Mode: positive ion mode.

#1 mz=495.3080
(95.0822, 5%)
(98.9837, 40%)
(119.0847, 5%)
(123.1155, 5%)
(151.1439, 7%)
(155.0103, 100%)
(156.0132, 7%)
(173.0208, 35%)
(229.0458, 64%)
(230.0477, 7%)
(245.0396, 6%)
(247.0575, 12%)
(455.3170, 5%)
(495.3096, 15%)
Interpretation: Likely the lipid LPG O-18:2 (C24H47O8P, [M+H]+). Observed at 459 s.
Peaks:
- m/z 98.9837 H4O4P+
- m/z 119.0847 C9H11+
- m/z 123.1155 C9H15+
- m/z 155.0103 C3H8O5P+
- m/z 173.0208 C3H10O6P+
- m/z 229.0458 C6H14O7P+
- m/z 247.0575 C6H16O8P+
- m/z 495.3096 precursor

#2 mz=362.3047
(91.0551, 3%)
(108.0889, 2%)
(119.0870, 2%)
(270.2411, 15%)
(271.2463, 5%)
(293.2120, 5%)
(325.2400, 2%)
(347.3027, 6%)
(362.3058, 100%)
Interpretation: Likely formula C23H40NO2 ([M]+, ion C23H40NO2+). Observed at 313 s.

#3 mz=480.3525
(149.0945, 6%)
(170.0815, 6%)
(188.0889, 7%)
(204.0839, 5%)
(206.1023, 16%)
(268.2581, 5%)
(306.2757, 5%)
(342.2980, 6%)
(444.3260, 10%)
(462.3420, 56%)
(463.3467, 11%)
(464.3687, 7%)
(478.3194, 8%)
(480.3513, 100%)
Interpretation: Best ion formula, uncertain: C24H50NO8+. Observed at 334 s.
Possible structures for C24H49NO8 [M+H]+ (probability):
- CCCCCCCCCCCCCCC(O)C(O)C(N)C(O)C1OC(CO)C(O)C(O)C1O (0.10)
- none of these (0.90)
Peaks:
- m/z 170.0815 C8H12NO3+
- m/z 206.1023 C8H16NO5+
- m/z 342.2980 C20H40NO3+ (C4H10O5 lost)
- m/z 462.3420 C24H48NO7+ (H2O lost)
- m/z 480.3513 precursor

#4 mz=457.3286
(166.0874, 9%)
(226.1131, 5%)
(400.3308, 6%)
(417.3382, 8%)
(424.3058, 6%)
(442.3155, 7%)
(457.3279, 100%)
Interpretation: The ion is C27H46NaO4+. This ion alone may not settle the call. Observed at 330 s.

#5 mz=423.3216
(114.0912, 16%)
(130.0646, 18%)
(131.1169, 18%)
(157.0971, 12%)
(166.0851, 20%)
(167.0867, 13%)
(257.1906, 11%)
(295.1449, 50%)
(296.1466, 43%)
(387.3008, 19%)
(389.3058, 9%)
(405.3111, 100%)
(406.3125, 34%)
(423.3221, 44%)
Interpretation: Best ion formula, uncertain: C24H43N2O4+. Observed at 307 s.
Peaks:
- m/z 114.0912 C6H12NO+
- m/z 130.0646 C9H8N+
- m/z 131.1169 C6H15N2O+
- m/z 157.0971 C7H13N2O2+
- m/z 166.0851 C9H12NO2+
- m/z 387.3008 C24H39N2O2+ (2 H2O lost)
- m/z 405.3111 C24H41N2O3+ (H2O lost)
- m/z 423.3221 precursor

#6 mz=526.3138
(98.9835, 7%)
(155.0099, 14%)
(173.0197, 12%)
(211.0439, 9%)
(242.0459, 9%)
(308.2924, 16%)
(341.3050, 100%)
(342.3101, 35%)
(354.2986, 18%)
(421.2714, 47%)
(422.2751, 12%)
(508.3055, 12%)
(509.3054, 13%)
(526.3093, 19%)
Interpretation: Likely the lipid LPS 18:0 (C24H48NO9P, [M+H]+). Observed at 460 s.
Peaks:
- m/z 98.9835 H4O4P+
- m/z 155.0099 C3H8O5P+
- m/z 173.0197 C3H10O6P+
- m/z 308.2924 C20H38NO+
- m/z 341.3050 C21H41O3+ (C3H8NO6P lost)
- m/z 354.2986 C21H40NO3+ (C3H9O6P lost)
- m/z 421.2714 C21H42O6P+ (C3H7NO3 lost)
- m/z 526.3093 precursor

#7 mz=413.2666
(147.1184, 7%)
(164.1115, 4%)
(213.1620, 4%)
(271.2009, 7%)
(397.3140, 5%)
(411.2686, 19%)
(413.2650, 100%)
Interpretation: Best ion formula, uncertain: C24H38NaO4+. Observed at 327 s.

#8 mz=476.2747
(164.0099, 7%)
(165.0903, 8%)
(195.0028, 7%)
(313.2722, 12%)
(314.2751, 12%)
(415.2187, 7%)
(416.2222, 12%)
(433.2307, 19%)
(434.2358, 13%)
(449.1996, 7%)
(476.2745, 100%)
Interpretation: Tentatively the lipid LPE 16:0 (C21H44NO7P, [M+Na]+). Observed at 409 s.
Peaks:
- m/z 165.0903 C10H13O2+
- m/z 195.0028 C3H9NaO6P+
- m/z 313.2722 C19H37O3+ (C2H7NNaO4P lost)
- m/z 415.2187 C19H37NaO6P+ (C2H7NO lost)
- m/z 433.2307 C19H39NaO7P+ (C2H5N lost)
- m/z 476.2745 precursor

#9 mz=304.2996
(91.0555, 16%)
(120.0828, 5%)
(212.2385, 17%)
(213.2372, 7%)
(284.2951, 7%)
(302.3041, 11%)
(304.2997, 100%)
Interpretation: The ion is C21H38N+. This scan alone may not settle the call. Observed at 404 s.

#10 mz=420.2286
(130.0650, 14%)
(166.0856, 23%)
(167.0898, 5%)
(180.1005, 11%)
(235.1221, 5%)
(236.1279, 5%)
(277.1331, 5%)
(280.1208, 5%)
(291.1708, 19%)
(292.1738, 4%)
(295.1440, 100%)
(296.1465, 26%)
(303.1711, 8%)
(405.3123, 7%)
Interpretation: Best ion formula, uncertain: C25H30N3O3+. Observed at 306 s.
Peaks:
- m/z 130.0650 C9H8N+
- m/z 166.0856 C9H12NO2+
- m/z 180.1005 C10H14NO2+
- m/z 235.1221 C16H15N2+ (C9H15NO3 lost)
- m/z 236.1279 C13H18NO3+ (C12H12N2 lost)
- m/z 277.1331 C18H17N2O+ (C7H13NO2 lost)
- m/z 291.1708 C16H23N2O3+ (C9H7N lost)
- m/z 295.1440 C18H19N2O2+ (C7H11NO lost)
- m/z 303.1711 C17H23N2O3+ (C8H7N lost)

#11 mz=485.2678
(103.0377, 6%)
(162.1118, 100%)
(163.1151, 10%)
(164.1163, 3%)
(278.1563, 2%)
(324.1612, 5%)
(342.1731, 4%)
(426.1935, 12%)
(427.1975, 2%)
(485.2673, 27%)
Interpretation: Candidate ion formulas, none certain: C24H41N2O6S+ 0.13. Mass differences fit C3H9N to 426.1935. Fragments with one fitting formula: 103.0377 C4H7O3+. Observed at 323 s.

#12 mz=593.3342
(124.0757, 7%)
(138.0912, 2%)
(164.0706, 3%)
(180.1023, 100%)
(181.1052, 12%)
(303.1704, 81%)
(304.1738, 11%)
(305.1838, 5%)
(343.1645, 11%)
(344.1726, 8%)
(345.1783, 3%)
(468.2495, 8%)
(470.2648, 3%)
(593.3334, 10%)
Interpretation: [M+H]+ of C33H44N4O6; best candidate, uncertain: Urobilinogen, CCC1=C(C)C(Cc2[nH]c(Cc3[nH]c(CC4NC(=O)C(C)=C4CC)c(C)c3CCC(=O)O)c(CCC(=O)O)c2C)NC1=O. Observed at 319 s.
Possible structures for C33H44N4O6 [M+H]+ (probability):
- Urobilinogen, CCC1=C(C)C(Cc2[nH]c(Cc3[nH]c(CC4NC(=O)C(C)=C4CC)c(C)c3CCC(=O)O)c(CCC(=O)O)c2C)NC1=O (0.65)
- CCC1=C(C)C(Cc2[nH]c(Cc3[nH]c(CC4NC(=O)C(CC)=C4C)c(C)c3CCC(=O)O)c(CCC(=O)O)c2C)NC1=O (0.06)
- none of these (0.29)
Peaks:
- m/z 124.0757 C7H10NO+
- m/z 180.1023 C10H14NO2+
- m/z 303.1704 C17H23N2O3+
- m/z 305.1838 C17H25N2O3+
- m/z 343.1645 C19H23N2O4+
- m/z 593.3334 precursor

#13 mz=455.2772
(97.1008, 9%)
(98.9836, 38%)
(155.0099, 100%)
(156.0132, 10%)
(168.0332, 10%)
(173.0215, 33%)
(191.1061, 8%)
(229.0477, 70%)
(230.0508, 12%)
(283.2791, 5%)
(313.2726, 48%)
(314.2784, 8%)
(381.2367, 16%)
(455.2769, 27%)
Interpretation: Tentatively the lipid LPG O-15:1 (C21H43O8P, [M+H]+). Observed at 397 s.
Peaks:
- m/z 97.1008 C7H13+
- m/z 98.9836 H4O4P+
- m/z 155.0099 C3H8O5P+
- m/z 173.0215 C3H10O6P+
- m/z 191.1061 C12H15O2+
- m/z 313.2726 C19H37O3+ (C2H7O5P lost)
- m/z 381.2367 C18H38O6P+ (C3H6O2 lost)
- m/z 455.2769 precursor

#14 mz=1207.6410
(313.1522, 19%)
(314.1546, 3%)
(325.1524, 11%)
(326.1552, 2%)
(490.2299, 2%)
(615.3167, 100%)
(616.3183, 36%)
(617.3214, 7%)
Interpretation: The ion is C66H88N8NaO12+. Some main peaks are unassigned, so the spectrum may be mixed. Observed at 323 s.

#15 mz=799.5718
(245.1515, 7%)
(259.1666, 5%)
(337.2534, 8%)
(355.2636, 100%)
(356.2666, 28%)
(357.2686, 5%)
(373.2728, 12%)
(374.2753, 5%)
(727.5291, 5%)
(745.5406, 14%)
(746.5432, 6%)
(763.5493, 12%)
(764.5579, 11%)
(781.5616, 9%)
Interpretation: Tentatively CC(CCC(=O)OC1CCC2(C)C(C1)CC(O)C1C2CC(O)C2(C)C(C(C)CCC(=O)O)CCC12)C1CCC2C3C(O)CC4CC(O)CCC4(C)C3CC(O)C12C or a related isomer (C48H78O9, [M+H]+). Observed at 446 s.
Possible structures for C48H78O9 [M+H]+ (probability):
- CC(CCC(=O)OC1CCC2(C)C(C1)CC(O)C1C2CC(O)C2(C)C(C(C)CCC(=O)O)CCC12)C1CCC2C3C(O)CC4CC(O)CCC4(C)C3CC(O)C12C (0.30)
- CC(CCC(=O)OC(=O)CCC(C)C1CCC2C3C(O)CC4CC(O)CCC4(C)C3CC(O)C12C)C1CCC2C3C(O)CC4CC(O)CCC4(C)C3CC(O)C12C (0.07)
- none of these (0.63)
Peaks:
- m/z 245.1515 C16H21O2+
- m/z 337.2534 C24H33O+
- m/z 355.2636 C24H35O2+
- m/z 373.2728 C24H37O3+
- m/z 727.5291 C48H71O5+ (H8O4 lost)
- m/z 745.5406 C48H73O6+ (3 H2O lost)
- m/z 763.5493 C48H75O7+ (2 H2O lost)
- m/z 764.5579 C48H76O7+•
- m/z 781.5616 C48H77O8+ (H2O lost)

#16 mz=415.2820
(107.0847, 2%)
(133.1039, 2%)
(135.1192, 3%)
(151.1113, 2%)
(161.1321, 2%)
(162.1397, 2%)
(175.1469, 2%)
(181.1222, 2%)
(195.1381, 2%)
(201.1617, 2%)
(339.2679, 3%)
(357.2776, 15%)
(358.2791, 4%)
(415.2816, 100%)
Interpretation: Likely formula C24H40O4 ([M+Na]+, ion C24H40NaO4+). Observed at 361 s.
Possible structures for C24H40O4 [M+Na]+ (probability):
- CC(CCC(=O)O)C1CCC2C3CCC4CC(O)CCC4(C)C3C(O)CC12C (0.08)
- 1beta,3alpha-Dihydroxy-5beta-cholan-24-oic Acid, CC(CCC(=O)O)C1CCC2C3CCC4CC(O)CC(O)C4(C)C3CCC12C (0.06)
- CC(CCC(=O)O)C1CCC2C3CCC4CCC(O)C(O)C4(C)C3CCC12C (0.05)
- CC(CCC(=O)O)C1CCC2C3CCC4CC(O)CCC4(CO)C3CCC12C (0.05)
- 2beta,3alpha-Dihydroxy-5beta-cholan-24-oic Acid, CC(CCC(=O)O)C1CCC2C3CCC4CC(O)C(O)CC4(C)C3CCC12C (0.04)
- none of these (0.72)
Peaks:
- m/z 107.0847 C8H11+
- m/z 151.1113 C10H15O+
- m/z 161.1321 C12H17+
- m/z 162.1397 C12H18+•
- m/z 175.1469 C13H19+
- m/z 181.1222 C11H17O2+
- m/z 195.1381 C12H19O2+
- m/z 339.2679 C24H35O+ (H5NaO3 lost)
- m/z 415.2816 precursor

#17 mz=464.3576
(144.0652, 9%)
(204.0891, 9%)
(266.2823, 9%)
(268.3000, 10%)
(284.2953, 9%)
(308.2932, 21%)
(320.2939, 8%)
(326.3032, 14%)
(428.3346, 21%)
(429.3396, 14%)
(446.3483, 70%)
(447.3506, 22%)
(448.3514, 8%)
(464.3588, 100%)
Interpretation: Likely formula C24H49NO7 ([M+H]+, ion C24H50NO7+). Observed at 358 s.
Possible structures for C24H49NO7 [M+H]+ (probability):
- CCCCCCCCCCCCCCCC(O)C(N)C(O)C1OC(CO)C(O)C(O)C1O (0.31)
- CCCCCCCCCCCCCCCC(O)C(CO)NC(C=O)C(O)C(O)C(O)CO (in silico) (0.03)
- none of these (0.66)
Peaks:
- m/z 144.0652 C6H10NO3+
- m/z 266.2823 C18H36N+ (C6H14O7 lost)
- m/z 268.3000 C18H38N+ (C6H12O7 lost)
- m/z 284.2953 C18H38NO+ (C6H12O6 lost)
- m/z 320.2939 C21H38NO+ (C3H12O6 lost)
- m/z 326.3032 C20H40NO2+ (C4H10O5 lost)
- m/z 428.3346 C24H46NO5+ (2 H2O lost)
- m/z 446.3483 C24H48NO6+ (H2O lost)
- m/z 464.3588 precursor

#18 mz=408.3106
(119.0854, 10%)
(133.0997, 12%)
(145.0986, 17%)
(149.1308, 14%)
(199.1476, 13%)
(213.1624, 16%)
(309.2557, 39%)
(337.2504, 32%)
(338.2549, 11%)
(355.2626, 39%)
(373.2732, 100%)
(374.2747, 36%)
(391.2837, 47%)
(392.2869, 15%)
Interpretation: [M+NH4]+ of C24H38O4; best candidate, uncertain: 12-Ketolithocholic acid, CC(CCC(=O)O)C1CCC2C3CCC4CC(O)CCC4(C)C3CC(=O)C12C. Likely class: Steroids and steroid derivatives. Observed at 338 s.
Possible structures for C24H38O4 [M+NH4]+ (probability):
- 12-Ketolithocholic acid, CC(CCC(=O)O)C1CCC2C3CCC4CC(O)CCC4(C)C3CC(=O)C12C (0.55)
- 7beta-Hydroxy-12-oxo-5beta-cholan-24-oic Acid, CC(CCC(=O)O)C1CCC2C3C(O)CC4CCCCC4(C)C3CC(=O)C12C (0.07)
- 3a,7k-chenodeoxy-cholic-acid, CC(CCC(=O)O)C1CCC2C3C(=O)CC4CC(O)CCC4(C)C3CCC12C (0.06)
- none of these (0.32)
Peaks:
- m/z 119.0854 C9H11+
- m/z 199.1476 C15H19+
- m/z 213.1624 C16H21+ (C8H21NO4 lost)
- m/z 309.2557 C23H33+ (CH9NO4 lost)
- m/z 337.2504 C24H33O+ (H9NO3 lost)
- m/z 355.2626 C24H35O2+ (2 H2O + NH3 lost)
- m/z 373.2732 C24H37O3+ (H2O + NH3 lost)
- m/z 391.2837 C24H39O4+ (NH3 lost)

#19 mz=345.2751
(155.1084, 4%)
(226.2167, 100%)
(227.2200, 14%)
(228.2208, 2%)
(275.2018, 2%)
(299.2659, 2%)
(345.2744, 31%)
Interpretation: Likely formula C18H36N2O4 ([M+H]+, ion C18H37N2O4+). This scan alone may not settle the call. Observed at 304 s.
Possible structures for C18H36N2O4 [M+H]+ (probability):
- CCCCCCCCCCCC(=O)NCCN(CCO)CC(=O)O (0.32)
- CCCCCCCCCCCC(=O)NCCN(CC(=O)O)C(C)O (0.03)
- N-[2-[2-(2-amino-2-oxoethoxy)ethoxy]ethyl]dodecanamide, CCCCCCCCCCCC(=O)NCCOCCOCC(N)=O (0.03)
- 2-[2-(dodecanoylamino)ethyl-ethoxyamino]acetic acid, CCCCCCCCCCCC(=O)NCCN(CC(=O)O)OCC (0.03)
- none of these (0.59)
Peaks:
- m/z 226.2167 C14H28NO+ (C4H9NO3 lost)
- m/z 345.2744 precursor

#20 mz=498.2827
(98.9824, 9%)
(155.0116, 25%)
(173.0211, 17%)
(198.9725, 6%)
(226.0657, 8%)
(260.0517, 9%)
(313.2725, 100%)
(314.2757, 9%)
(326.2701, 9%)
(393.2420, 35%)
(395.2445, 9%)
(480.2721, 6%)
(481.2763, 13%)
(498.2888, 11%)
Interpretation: Likely the lipid LPS 16:0 (C22H44NO9P, [M+H]+). Observed at 396 s.
Peaks:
- m/z 173.0211 C3H10O6P+
- m/z 260.0517 C6H15NO8P+
- m/z 313.2725 C19H37O3+ (C3H8NO6P lost)
- m/z 326.2701 C19H36NO3+ (C3H9O6P lost)
- m/z 480.2721 C22H43NO8P+ (H2O lost)

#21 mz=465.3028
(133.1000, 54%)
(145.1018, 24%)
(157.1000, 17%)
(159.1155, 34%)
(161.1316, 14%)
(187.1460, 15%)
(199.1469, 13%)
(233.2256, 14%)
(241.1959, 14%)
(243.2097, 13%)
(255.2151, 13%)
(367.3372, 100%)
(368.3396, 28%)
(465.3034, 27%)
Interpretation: Best ion formula, uncertain: C27H45O4S+. This scan alone may not settle the call. Observed at 423 s.
Possible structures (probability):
- Vitamin D3 sulfoconjugate, C=C1CCC(OS(=O)(=O)O)CC1=CC=C1CCCC2(C)C1CCC2C(C)CCCC(C)C as [M+H]+ (0.06)
- CC(C)CCCC(C)C1CCC2C3CC=C4CCCC5(OS(=O)(=O)O5)C4(C)C3CCC12C as [M+H]+ (0.04)
- CC(C)CCCC(C)C1CCC2C3C(O)C=C4CC(OS(=O)(=O)O)CCC4(C)C3CCC12C as [M+H-H2O]+ (0.03)
- cholesta-5,7-dien-3beta-ol 3-sulfate, CC(C)CCCC(C)C1CCC2C3=CC=C4CC(OS(=O)(=O)O)CCC4(C)C3CCC21C as [M+H]+ (0.03)
- none of these (0.84)
Peaks:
- m/z 133.1000 C10H13+
- m/z 145.1018 C11H13+
- m/z 157.1000 C12H13+
- m/z 159.1155 C12H15+
- m/z 161.1316 C12H17+
- m/z 199.1469 C15H19+
- m/z 233.2256 C17H29+
- m/z 241.1959 C18H25+
- m/z 243.2097 C18H27+
- m/z 255.2151 C16H31S+
- m/z 367.3372 C27H43+ (H2O4S lost)
- m/z 465.3034 precursor

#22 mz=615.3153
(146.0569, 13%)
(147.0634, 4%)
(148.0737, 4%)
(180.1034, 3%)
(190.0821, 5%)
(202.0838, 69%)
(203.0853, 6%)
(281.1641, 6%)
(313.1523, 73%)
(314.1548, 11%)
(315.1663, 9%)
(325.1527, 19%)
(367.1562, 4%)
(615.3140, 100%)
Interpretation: [M+Na]+ of C33H44N4O6, probably Urobilinogen, CCC1=C(C)C(Cc2[nH]c(Cc3[nH]c(CC4NC(=O)C(C)=C4CC)c(C)c3CCC(=O)O)c(CCC(=O)O)c2C)NC1=O. Observed at 320 s.
Possible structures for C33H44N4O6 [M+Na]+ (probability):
- Urobilinogen, CCC1=C(C)C(Cc2[nH]c(Cc3[nH]c(CC4NC(=O)C(C)=C4CC)c(C)c3CCC(=O)O)c(CCC(=O)O)c2C)NC1=O (0.72)
- CCC1=C(C)C(Cc2[nH]c(Cc3[nH]c(CC4NC(=O)C(CC)=C4C)c(C)c3CCC(=O)O)c(CCC(=O)O)c2C)NC1=O (0.08)
- none of these (0.20)
Peaks:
- m/z 146.0569 C7H9NNaO+
- m/z 147.0634 C5H8N4Na+
- m/z 202.0838 C10H13NNaO2+
- m/z 281.1641 C18H21N2O+
- m/z 367.1562 C14H24N4NaO6+
- m/z 615.3140 precursor

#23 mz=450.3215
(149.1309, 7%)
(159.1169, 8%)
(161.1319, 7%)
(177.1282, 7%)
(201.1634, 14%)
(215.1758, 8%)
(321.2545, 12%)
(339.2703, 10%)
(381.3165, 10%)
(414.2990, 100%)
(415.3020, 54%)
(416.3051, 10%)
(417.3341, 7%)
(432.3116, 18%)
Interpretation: Likely formula C26H43NO5 ([M+H]+, ion C26H44NO5+). This scan alone may not settle the call. Observed at 315 s.
Possible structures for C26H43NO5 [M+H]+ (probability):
- glycodeoxycholic acid, CC(CCC(=O)NCC(=O)O)C1CCC2C3CCC4CC(O)CCC4(C)C3CC(O)C12C (0.30)
- Glycohyodeoxycholic acid, CC(CCC(=O)NCC(=O)O)C1CCC2C3CC(O)C4CC(O)CCC4(C)C3CCC12C (0.04)
- CC(CCC(=O)NCC(=O)O)C1CCC2C3C(O)CC4C(O)CCCC4(C)C3CCC12C (0.03)
- CC(CCC(=O)O)C1CCC2C3C(O)CC4CC(O)CC(C(=O)CN)C4(C)C3CCC12C (0.03)
- none of these (0.60)
Peaks:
- m/z 159.1169 C12H15+
- m/z 161.1319 C12H17+
- m/z 201.1634 C15H21+
- m/z 414.2990 C26H40NO3+ (2 H2O lost)
- m/z 432.3116 C26H42NO4+ (H2O lost)

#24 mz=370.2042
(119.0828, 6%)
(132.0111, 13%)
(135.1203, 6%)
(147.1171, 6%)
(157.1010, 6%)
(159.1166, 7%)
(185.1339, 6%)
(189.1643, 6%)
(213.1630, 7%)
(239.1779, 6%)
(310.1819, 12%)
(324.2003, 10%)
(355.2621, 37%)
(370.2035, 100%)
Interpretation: Likely formula C19H31NO4S ([M+H]+, ion C19H32NO4S+). This scan alone may not settle the call. Observed at 312 s.
Peaks:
- m/z 132.0111 C4H6NO2S+
- m/z 147.1171 C11H15+
- m/z 157.1010 C12H13+
- m/z 159.1166 C12H15+
- m/z 189.1643 C14H21+ (C5H11NO4S lost)
- m/z 213.1630 C16H21+ (C3H11NO4S lost)
- m/z 239.1779 C18H23+ (CH9NO4S lost)
- m/z 310.1819 C17H28NO2S+ (C2H4O2 lost)
- m/z 324.2003 C18H30NO2S+ (CH2O2 lost)
- m/z 370.2035 precursor

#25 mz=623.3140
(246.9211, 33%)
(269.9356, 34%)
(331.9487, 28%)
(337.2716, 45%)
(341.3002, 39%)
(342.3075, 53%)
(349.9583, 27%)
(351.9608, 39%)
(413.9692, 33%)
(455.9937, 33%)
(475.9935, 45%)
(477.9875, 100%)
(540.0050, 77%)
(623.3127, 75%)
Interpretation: Best ion formula, uncertain: C27H53NaO12P+. This scan alone may not settle the call. Observed at 451 s.

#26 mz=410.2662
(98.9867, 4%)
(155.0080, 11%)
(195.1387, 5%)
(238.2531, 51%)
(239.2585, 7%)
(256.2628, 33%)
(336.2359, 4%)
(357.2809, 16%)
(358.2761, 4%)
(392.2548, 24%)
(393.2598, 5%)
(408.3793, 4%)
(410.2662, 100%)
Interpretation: Likely the lipid LPE O-14:1 (C19H40NO6P, [M+H]+). Observed at 353 s.
Peaks:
- m/z 195.1387 C12H19O2+
- m/z 238.2531 C16H32N+ (C3H9O6P lost)
- m/z 256.2628 C16H34NO+ (C3H7O5P lost)
- m/z 392.2548 C19H39NO5P+ (H2O lost)
- m/z 410.2662 precursor

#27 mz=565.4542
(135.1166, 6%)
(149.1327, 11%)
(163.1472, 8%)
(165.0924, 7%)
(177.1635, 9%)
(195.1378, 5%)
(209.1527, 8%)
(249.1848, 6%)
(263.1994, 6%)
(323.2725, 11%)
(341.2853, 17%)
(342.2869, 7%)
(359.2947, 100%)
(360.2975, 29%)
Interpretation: Fragments with one fitting formula: 163.1472 C12H19+, 149.1327 C11H17+, 135.1166 C10H15+. Observed at 464 s.

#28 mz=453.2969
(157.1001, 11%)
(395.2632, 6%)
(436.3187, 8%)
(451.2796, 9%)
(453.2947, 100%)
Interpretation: Best ion formula, uncertain: C27H42NaO4+. Observed at 434 s.

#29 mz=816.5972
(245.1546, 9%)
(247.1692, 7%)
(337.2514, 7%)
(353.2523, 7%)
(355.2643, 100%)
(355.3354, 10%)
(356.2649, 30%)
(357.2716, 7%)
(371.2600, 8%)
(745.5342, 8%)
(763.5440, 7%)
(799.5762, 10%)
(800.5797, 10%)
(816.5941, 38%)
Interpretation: Best ion formula, uncertain: C48H82NO9+. Observed at 447 s.
Possible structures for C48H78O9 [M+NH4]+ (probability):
- CC(CCC(=O)OC1CCC2(C)C(C1)CC(O)C1C2CC(O)C2(C)C(C(C)CCC(=O)O)CCC12)C1CCC2C3C(O)CC4CC(O)CCC4(C)C3CC(O)C12C (0.26)
- CC(CCC(=O)OC(=O)CCC(C)C1CCC2C3C(O)CC4CC(O)CCC4(C)C3CC(O)C12C)C1CCC2C3C(O)CC4CC(O)CCC4(C)C3CC(O)C12C (0.09)
- CC(CCC(=O)O)C1CCC2C3C(O)CC4CCCC(C5CC(O)CC6CC(O)C7C8CCC(C(C)CCC(=O)O)C8(C)C(O)CC7C65C)C4(C)C3CC(O)C12C (0.06)
- none of these (0.59)
Peaks:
- m/z 247.1692 C16H23O2+
- m/z 337.2514 C24H33O+
- m/z 353.2523 C17H37O7+
- m/z 355.2643 C24H35O2+
- m/z 355.3354 C26H43+
- m/z 745.5342 C48H73O6+ (H9NO3 lost)
- m/z 763.5440 C48H75O7+ (2 H2O + NH3 lost)
- m/z 800.5797 C48H80O9+•
- m/z 816.5941 precursor

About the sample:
Species: Homo sapiens
Instrument: maXis
Study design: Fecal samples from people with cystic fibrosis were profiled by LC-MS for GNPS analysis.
Material: feces
Clinical group: cystic fibrosis
Data set: CF Fecal study
